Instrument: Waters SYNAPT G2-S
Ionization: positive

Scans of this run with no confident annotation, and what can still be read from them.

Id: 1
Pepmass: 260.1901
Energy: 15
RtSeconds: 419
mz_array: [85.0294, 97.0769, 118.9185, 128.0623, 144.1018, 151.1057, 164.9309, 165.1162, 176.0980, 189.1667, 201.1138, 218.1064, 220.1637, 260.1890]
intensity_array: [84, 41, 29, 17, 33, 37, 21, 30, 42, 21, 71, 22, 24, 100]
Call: Small ions: 151.1057 C5H15N2O3+, 97.0769 C5H9N2+.

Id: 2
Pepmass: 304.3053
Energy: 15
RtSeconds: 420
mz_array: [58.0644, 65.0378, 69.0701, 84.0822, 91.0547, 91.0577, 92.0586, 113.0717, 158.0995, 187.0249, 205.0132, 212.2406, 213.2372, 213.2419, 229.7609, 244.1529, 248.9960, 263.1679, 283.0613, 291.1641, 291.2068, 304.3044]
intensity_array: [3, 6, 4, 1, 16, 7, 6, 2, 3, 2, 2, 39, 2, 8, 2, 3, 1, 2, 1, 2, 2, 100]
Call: Small ions: 69.0701 C5H9+, 58.0644 C3H8N+.

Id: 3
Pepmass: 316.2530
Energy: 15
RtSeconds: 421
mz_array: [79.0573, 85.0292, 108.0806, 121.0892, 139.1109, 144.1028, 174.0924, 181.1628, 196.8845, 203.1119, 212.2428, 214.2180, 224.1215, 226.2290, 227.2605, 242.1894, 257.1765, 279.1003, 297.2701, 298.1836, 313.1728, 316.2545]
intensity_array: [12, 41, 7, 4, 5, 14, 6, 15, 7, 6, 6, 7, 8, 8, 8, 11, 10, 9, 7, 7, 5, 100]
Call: Mass differences fit C3H9N to 257.1765. Small ions: 85.0292 C4H5O2+.

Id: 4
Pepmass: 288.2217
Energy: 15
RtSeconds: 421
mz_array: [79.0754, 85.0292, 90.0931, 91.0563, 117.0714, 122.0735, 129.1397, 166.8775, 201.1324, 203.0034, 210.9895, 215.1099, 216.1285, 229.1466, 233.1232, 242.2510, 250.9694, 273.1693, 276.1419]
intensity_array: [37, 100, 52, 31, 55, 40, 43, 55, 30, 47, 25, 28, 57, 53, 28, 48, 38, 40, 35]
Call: Mass differences fit C3H9N to 229.1466. Small ions: 129.1397 C7H17N2+, 85.0292 C4H5O2+.

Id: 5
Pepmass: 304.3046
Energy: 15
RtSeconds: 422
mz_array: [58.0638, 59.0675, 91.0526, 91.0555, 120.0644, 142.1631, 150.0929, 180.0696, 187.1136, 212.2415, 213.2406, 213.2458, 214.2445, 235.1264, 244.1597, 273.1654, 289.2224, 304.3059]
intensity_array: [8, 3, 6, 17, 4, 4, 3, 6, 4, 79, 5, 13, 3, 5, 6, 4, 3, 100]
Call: Small ions: 58.0638 C3H8N+.

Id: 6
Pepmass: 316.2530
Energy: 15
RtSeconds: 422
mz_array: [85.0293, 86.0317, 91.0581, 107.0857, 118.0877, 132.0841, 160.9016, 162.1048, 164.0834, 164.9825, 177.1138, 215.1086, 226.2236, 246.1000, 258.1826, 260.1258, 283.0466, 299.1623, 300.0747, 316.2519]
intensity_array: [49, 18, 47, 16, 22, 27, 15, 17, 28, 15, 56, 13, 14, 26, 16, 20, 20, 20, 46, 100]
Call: Small ions: 118.0877 C5H12NO2+, 107.0857 C8H11+, 85.0293 C4H5O2+.

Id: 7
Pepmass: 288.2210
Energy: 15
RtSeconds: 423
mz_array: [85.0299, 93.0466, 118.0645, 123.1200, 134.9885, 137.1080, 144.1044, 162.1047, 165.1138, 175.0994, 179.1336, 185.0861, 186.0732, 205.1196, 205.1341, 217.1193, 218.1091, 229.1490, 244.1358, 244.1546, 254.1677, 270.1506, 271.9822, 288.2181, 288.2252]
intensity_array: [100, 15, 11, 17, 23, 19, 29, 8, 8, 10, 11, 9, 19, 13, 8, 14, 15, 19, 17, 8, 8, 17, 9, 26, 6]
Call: Mass differences fit C3H9N to 229.1490. Small ions: 137.1080 C8H13N2+, 85.0299 C4H5O2+.

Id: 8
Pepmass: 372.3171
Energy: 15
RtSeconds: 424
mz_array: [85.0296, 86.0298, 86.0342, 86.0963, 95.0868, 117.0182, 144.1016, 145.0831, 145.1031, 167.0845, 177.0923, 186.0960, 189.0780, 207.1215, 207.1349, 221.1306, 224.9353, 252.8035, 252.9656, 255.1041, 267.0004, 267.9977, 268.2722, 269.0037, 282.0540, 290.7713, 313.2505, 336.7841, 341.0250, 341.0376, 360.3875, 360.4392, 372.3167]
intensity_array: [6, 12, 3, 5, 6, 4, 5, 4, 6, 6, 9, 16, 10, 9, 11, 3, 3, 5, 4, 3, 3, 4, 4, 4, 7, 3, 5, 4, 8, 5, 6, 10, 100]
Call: Small ions: 95.0868 C7H11+, 86.0963 C5H12N+, 85.0296 C4H5O2+. Commonly read as 86.0963 (leucine or isoleucine immonium), though other structures fit.

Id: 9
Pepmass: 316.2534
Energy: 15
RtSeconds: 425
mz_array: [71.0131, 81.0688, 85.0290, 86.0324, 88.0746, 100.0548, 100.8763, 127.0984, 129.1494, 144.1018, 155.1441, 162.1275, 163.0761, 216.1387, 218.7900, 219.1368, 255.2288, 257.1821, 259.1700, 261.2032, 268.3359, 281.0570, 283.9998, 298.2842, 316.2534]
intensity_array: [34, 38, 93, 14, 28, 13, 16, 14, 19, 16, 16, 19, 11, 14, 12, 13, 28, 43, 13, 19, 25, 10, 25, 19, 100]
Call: Mass differences fit C3H9N to 257.1821. Small ions: 88.0746 C4H10NO+, 85.0290 C4H5O2+, 71.0131 C3H3O2+.

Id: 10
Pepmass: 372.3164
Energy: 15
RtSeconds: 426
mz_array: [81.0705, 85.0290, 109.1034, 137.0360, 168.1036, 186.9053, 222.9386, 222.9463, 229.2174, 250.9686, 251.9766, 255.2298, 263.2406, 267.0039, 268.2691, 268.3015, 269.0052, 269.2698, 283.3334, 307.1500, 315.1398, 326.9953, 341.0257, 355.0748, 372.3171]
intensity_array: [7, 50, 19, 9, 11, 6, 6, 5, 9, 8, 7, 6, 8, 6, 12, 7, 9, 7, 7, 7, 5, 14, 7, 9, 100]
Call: Small ions: 85.0290 C4H5O2+, 81.0705 C6H9+.

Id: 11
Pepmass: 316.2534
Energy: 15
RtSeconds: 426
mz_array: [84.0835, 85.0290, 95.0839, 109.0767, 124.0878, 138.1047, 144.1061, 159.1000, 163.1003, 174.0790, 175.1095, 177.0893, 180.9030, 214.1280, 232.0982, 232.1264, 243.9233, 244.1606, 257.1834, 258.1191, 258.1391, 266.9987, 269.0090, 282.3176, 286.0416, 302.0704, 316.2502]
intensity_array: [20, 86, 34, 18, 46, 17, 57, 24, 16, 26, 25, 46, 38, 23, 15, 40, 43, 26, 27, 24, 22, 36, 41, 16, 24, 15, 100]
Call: Small ions: 109.0767 C6H9N2+, 85.0290 C4H5O2+.

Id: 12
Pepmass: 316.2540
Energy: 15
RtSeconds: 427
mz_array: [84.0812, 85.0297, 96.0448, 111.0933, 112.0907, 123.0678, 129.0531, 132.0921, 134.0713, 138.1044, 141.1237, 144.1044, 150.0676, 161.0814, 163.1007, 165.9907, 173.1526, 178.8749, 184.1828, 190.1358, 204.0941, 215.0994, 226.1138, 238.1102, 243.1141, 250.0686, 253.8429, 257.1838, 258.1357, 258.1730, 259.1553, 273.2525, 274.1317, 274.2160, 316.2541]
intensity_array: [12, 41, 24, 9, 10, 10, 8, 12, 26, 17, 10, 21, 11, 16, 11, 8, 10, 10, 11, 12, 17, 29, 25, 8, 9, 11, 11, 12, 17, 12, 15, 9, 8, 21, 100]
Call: Small ions: 85.0297 C4H5O2+, 84.0812 C5H10N+. Commonly read as 84.0812 (lysine or pipecolate immonium), though other structures fit.

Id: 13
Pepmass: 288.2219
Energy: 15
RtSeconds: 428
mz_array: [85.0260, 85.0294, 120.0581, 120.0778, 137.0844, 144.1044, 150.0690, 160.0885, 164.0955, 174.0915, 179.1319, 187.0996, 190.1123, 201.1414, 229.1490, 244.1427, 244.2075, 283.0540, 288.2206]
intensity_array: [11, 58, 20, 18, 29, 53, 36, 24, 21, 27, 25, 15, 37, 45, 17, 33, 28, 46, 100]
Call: Mass differences fit C3H9N to 229.1490. Small ions: 85.0294 C4H5O2+.

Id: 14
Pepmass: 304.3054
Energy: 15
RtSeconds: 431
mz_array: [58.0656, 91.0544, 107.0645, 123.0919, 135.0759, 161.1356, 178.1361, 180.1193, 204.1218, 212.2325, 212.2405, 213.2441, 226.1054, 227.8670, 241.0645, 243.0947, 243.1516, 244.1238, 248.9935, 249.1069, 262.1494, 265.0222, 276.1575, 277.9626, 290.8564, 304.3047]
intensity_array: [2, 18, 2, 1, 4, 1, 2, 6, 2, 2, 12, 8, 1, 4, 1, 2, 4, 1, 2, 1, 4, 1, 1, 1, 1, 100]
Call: Mass differences fit C3H9NO2 to 213.2441. Small ions: 58.0656 C3H8N+.

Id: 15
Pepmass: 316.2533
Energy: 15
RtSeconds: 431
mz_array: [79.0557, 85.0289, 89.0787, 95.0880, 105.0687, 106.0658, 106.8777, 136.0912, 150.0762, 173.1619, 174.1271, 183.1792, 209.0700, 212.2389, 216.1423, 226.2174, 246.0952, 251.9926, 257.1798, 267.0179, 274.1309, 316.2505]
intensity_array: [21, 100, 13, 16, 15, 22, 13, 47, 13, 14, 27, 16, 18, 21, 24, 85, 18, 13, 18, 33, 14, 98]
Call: Mass differences fit C3H9N to 257.1798. Small ions: 85.0289 C4H5O2+, 79.0557 C6H7+.
